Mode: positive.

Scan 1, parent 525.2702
strong (>30%): 277.2159 [C18H29O2+]
medium (5-30%): 119.0867 121.1003 [C9H13+] 133.1006 [C10H13+] 135.1166 [C10H15+] 175.1501 259.2064 [C18H27O+] 260.2094 265.0823 267.0980 278.2178 281.0744
weak (<5%): 151.1109 [C10H15O+] 279.2270
Interpretation: Ion formula probably C27H41O10+. This scan alone may not settle the call. Confidence 0.72. Eluted at 4.6 min.

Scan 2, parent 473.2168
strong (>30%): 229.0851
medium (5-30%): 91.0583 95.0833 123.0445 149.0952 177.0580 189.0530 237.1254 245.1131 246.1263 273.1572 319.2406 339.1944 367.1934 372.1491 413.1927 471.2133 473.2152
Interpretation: The ion is C26H33O8+. This scan alone may not settle the call. Eluted at 4.7 min.

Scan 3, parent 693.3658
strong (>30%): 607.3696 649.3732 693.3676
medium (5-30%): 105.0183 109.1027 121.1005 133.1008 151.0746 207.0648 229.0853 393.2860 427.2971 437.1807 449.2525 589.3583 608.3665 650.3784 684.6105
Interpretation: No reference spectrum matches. No confident formula. Fragments with one fitting formula: 133.1008 C10H13+, 105.0183 C3H5O4+. Eluted at 4.7 min.

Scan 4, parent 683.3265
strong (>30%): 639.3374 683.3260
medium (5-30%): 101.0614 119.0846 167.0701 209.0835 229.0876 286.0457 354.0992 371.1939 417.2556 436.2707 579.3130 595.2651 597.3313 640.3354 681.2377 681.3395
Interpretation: Ion formula probably C32H52NaO14+. This scan alone may not settle the call. Eluted at 4.7 min.

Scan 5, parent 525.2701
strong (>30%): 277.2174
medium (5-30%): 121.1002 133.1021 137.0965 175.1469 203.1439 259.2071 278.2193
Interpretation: Ion formula probably C27H41O10+. This scan alone may not settle the call. Eluted at 4.7 min.

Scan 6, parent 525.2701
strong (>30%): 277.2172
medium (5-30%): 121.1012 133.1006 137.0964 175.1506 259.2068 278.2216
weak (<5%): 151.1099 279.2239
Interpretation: Ion formula probably C27H41O10+. This scan alone may not settle the call. Eluted at 4.7 min.

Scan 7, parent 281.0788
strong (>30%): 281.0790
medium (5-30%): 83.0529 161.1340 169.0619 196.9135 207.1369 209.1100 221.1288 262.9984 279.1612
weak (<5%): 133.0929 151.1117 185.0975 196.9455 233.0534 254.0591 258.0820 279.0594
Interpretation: Ion formula probably C15H14NaO4+. May be an in-source fragment. Eluted at 4.7 min.

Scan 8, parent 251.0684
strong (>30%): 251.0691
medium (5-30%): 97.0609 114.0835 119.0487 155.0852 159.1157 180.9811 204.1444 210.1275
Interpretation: The ion is C14H12NaO3+. Another ion of the same compound would help confirm this. Eluted at 4.8 min.

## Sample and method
Sample origin: Citrus sinensis
Acquired on: maXis 4G
Preparation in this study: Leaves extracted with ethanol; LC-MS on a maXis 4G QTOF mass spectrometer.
Material: leaf
Method: maXis 4G LC-MS
Extract: ethanol
Study: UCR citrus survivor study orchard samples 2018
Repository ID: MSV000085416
